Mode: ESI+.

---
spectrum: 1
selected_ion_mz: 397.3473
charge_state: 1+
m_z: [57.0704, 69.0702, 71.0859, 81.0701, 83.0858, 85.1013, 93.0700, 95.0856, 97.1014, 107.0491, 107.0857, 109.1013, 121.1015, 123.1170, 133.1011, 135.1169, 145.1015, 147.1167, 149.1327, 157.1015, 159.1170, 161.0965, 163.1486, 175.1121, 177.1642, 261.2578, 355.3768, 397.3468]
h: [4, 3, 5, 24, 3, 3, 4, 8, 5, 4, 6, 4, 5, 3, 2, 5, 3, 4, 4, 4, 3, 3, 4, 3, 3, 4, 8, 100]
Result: Ion C28H45O+, likely [M+H]+ of C28H44O; structure open. Likely class: Steroids and steroid derivatives. Retention 420 s.
Annotated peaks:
- m/z 397.3468 precursor
- m/z 261.2578 C19H33+
- m/z 177.1642 C13H21+
- m/z 175.1121 C12H15O+
- m/z 163.1486 C12H19+
- m/z 161.0965 C11H13O+
- m/z 159.1170 C12H15+
- m/z 157.1015 C12H13+
- m/z 149.1327 C11H17+
- m/z 147.1167 C11H15+
- m/z 145.1015 C11H13+
- m/z 135.1169 C10H15+
- m/z 123.1170 C9H15+
- m/z 109.1013 C8H13+
- m/z 107.0857 C8H11+
- m/z 107.0491 C7H7O+
- m/z 97.1014 C7H13+
- m/z 95.0856 C7H11+
- m/z 93.0700 C7H9+
- m/z 85.1013 C6H13+
- m/z 83.0858 C6H11+
- m/z 81.0701 C6H9+
- m/z 71.0859 C5H11+
- m/z 69.0702 C5H9+
- m/z 57.0704 C4H9+
Structure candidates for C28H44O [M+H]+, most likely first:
- campesta-3,5-dien-7-one, CC(C)C(C)CCC(C)C1CCC2C3C(=O)C=C4C=CCCC4(C)C3CCC12C: 0.10
- not listed: 0.90

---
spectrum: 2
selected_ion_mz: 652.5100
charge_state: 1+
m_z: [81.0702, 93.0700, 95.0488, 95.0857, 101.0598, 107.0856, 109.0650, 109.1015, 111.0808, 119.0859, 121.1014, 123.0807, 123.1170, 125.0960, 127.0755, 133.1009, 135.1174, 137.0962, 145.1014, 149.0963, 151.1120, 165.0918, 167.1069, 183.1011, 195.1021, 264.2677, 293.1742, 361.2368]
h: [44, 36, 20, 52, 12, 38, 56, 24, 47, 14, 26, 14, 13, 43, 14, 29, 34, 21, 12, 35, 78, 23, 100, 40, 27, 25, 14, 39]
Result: Low-mass fragments fit 145.1014 C11H13+, 135.1174 C10H15+, 123.1170 C9H15+, 119.0859 C9H11+, 109.1015 C8H13+, 107.0856 C8H11+, 95.0857 C7H11+, 93.0700 C7H9+, 81.0702 C6H9+. Tentative formulas, best first: C38H70NO7+ (score 0.11, explains 95%). Retention 410 s.

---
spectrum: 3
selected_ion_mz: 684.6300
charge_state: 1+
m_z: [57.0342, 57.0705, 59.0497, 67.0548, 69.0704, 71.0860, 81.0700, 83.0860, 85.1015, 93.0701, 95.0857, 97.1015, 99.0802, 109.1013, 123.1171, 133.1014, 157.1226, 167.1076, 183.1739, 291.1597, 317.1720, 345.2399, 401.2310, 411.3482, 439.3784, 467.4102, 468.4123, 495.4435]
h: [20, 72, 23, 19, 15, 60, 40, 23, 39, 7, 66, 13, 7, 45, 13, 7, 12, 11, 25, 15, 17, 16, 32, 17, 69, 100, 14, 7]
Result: Tentative formulas, best first: C45H82NO3+ (score 0.71, explains 81%). Under C45H82NO3+: fragment formulas: 183.1739 C12H23O+, 167.1076 C10H15O2+, 157.1226 C9H17O2+, 123.1171 C9H15+, 109.1013 C8H13+, 99.0802 C6H11O+, 97.1015 C7H13+, 95.0857 C7H11+, 93.0701 C7H9+, 85.1015 C6H13+, 83.0860 C6H11+, 81.0700 C6H9+, 71.0860 C5H11+, 69.0704 C5H9+, 67.0548 C5H7+, 59.0497 C3H7O+, 57.0705 C4H9+, 57.0342 C3H5O+. Retention 428 s.

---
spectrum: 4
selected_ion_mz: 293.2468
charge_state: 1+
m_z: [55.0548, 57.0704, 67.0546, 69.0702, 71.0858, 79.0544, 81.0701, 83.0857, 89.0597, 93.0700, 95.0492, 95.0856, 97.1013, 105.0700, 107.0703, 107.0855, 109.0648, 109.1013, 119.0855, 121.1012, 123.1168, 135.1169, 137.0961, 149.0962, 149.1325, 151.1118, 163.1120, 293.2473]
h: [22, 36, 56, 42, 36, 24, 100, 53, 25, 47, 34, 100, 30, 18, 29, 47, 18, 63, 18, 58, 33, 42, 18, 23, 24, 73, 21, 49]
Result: A weak lead: FA 18:3 methyl ester, C19H32O2, [M+H]+. Retention 330 s.
Annotated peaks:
- m/z 293.2473 precursor
- m/z 163.1120 C11H15O+
- m/z 151.1118 C10H15O+
- m/z 149.1325 C11H17+
- m/z 149.0962 C10H13O+
- m/z 137.0961 C9H13O+
- m/z 135.1169 C10H15+
- m/z 123.1168 C9H15+
- m/z 119.0855 C9H11+
- m/z 109.1013 C8H13+
- m/z 109.0648 C7H9O+
- m/z 107.0855 C8H11+
- m/z 105.0700 C8H9+
- m/z 97.1013 C7H13+
- m/z 95.0856 C7H11+
- m/z 95.0492 C6H7O+
- m/z 93.0700 C7H9+
- m/z 83.0857 C6H11+
- m/z 81.0701 C6H9+
- m/z 79.0544 C6H7+
- m/z 71.0858 C5H11+
- m/z 69.0702 C5H9+
- m/z 67.0546 C5H7+
- m/z 57.0704 C4H9+
- m/z 55.0548 C4H7+

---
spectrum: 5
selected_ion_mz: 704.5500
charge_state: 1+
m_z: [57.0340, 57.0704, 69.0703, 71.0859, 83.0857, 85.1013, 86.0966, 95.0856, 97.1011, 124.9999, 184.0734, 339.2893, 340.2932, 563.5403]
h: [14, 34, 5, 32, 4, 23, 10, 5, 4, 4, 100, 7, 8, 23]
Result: Ion formula probably C39H77NO7P+. The selected precursor is its M+2 isotope peak. Retention 460 s.

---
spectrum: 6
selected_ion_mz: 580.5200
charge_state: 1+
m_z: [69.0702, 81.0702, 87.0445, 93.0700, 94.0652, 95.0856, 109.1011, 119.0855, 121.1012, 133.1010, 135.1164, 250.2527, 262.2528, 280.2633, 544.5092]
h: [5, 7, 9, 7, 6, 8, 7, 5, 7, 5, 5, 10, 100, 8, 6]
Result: Low-mass fragments fit 119.0855 C9H11+, 109.1011 C8H13+, 95.0856 C7H11+, 94.0652 C6H8N+, 93.0700 C7H9+, 87.0445 C4H7O2+, 81.0702 C6H9+, 69.0702 C5H9+. Tentative formulas, best first: C36H71NO2P+ (score 0.19, explains 100%). Retention 455 s.

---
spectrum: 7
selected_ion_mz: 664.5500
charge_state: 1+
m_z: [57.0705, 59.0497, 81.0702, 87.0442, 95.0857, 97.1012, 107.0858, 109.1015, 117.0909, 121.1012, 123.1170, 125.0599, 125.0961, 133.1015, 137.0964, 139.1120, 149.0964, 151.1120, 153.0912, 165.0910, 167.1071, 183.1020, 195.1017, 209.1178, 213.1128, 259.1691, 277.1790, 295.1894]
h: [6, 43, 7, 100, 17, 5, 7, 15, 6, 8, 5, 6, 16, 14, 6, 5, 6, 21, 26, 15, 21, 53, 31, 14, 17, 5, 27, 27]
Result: Tentative formulas, best first: C40H74NO6+ (score 0.63, explains 100%). The first would be C40H70O6 as [M+NH4]+. Under C40H74NO6+: peaks explained: 295.1894 C17H27O4+, 277.1790 C17H25O3+, 259.1691 C17H23O2+, 213.1128 C11H17O4+, 209.1178 C12H17O3+, 195.1017 C11H15O3+, 183.1020 C10H15O3+, 167.1071 C10H15O2+, 165.0910 C10H13O2+, 153.0912 C9H13O2+, 151.1120 C10H15O+, 149.0964 C10H13O+, 139.1120 C9H15O+, 137.0964 C9H13O+, 125.0599 C7H9O2+, 123.1170 C9H15+, 117.0909 C6H13O2+, 109.1015 C8H13+, 107.0858 C8H11+, 97.1012 C7H13+, 95.0857 C7H11+, 87.0442 C4H7O2+, 81.0702 C6H9+, 59.0497 C3H7O+, 57.0705 C4H9+. Retention 451 s.

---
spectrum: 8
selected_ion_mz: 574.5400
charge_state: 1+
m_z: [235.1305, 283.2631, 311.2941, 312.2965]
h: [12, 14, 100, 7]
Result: Tentative formulas, best first: C34H72NO5+ (score 0.55, explains 80%). The first would be C34H68O5 as [M+NH4]+. Under C34H72NO5+: peaks explained: 311.2941 C20H39O2+, 283.2631 C18H35O2+. Retention 456 s.

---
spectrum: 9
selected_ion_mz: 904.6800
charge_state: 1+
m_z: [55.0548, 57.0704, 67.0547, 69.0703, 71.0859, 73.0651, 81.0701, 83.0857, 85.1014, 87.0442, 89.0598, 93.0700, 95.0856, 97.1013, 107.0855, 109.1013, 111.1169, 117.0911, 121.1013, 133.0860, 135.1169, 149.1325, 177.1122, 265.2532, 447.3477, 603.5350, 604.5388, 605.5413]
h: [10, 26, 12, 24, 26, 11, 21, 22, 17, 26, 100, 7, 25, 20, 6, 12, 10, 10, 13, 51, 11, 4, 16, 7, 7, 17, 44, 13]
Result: Low-mass fragments fit 135.1169 C10H15+, 111.1169 C8H15+, 109.1013 C8H13+, 107.0855 C8H11+, 97.1013 C7H13+, 95.0856 C7H11+, 93.0700 C7H9+, 89.0598 C4H9O2+, 87.0442 C4H7O2+, 85.1014 C6H13+, 83.0857 C6H11+, 81.0701 C6H9+, 71.0859 C5H11+, 69.0703 C5H9+, 67.0547 C5H7+, 57.0704 C4H9+, 55.0548 C4H7+. Retention 370 s.

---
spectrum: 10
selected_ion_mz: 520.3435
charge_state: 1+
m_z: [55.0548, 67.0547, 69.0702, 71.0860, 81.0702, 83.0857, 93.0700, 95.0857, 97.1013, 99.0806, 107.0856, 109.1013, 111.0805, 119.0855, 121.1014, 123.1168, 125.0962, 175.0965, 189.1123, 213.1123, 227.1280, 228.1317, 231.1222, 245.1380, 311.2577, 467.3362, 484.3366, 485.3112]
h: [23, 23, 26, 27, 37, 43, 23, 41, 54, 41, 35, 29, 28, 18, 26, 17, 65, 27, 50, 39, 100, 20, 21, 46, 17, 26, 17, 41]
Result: Ion formula probably C26H51NO7P+. This scan alone may not settle the call. Retention 315 s.
Annotated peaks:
- m/z 311.2577 C19H35O3+
- m/z 227.1280 C12H19O4+
- m/z 213.1123 C11H17O4+
- m/z 189.1123 C9H17O4+
- m/z 175.0965 C8H15O4+
- m/z 123.1168 C9H15+
- m/z 119.0855 C9H11+
- m/z 111.0805 C7H11O+
- m/z 109.1013 C8H13+
- m/z 107.0856 C8H11+
- m/z 99.0806 C6H11O+
- m/z 97.1013 C7H13+
- m/z 95.0857 C7H11+
- m/z 93.0700 C7H9+
- m/z 83.0857 C6H11+
- m/z 81.0702 C6H9+
- m/z 71.0860 C5H11+
- m/z 69.0702 C5H9+
- m/z 67.0547 C5H7+
- m/z 55.0548 C4H7+

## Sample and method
Species: Homo sapiens
Instrument: Q Exactive
This injection: extract: ethanol-water (9:1); material: nasal cavity; clinical group: healthy; method: C18 positive ESI, Q Exactive
Project: Amerindians UrbanizationGradient
MassIVE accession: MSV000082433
